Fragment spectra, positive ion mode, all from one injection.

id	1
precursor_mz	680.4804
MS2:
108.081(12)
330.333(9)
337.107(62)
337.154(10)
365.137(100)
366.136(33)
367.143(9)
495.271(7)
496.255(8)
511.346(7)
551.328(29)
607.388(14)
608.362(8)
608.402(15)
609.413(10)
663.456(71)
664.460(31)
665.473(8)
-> Best ion formula, uncertain: C42H67NO4P+. This scan alone may not settle the call. Retention 6.3 min.
Peaks: 663.456 C42H64O4P+ (NH3 lost); 607.388 C38H56O4P+ (C4H11N lost); 551.328 C34H48O4P+ (C8H19N lost); 496.255 C29H39NO4P+ (C13H28 lost)

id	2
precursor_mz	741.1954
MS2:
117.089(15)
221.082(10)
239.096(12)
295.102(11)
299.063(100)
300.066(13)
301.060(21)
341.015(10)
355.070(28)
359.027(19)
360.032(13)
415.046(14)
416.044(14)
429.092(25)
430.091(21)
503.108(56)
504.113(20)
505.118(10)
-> Reads as siloxane background ion. This scan alone may not settle the call. Retention 6.4 min.

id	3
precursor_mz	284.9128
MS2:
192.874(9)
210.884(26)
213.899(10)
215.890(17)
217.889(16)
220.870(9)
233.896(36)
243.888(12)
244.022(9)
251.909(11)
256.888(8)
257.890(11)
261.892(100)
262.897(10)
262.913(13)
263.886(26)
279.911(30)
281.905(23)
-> Reads as inorganic or metal-containing ion. This scan alone may not settle the call. Retention 6.6 min.

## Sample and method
Sample origin: Homo sapiens
Acquired on: maXis
Study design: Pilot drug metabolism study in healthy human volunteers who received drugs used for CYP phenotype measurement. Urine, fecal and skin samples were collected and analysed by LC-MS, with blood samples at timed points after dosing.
Clinical group: healthy
Material: feces
Data set: DrugMetabolism
Keywords: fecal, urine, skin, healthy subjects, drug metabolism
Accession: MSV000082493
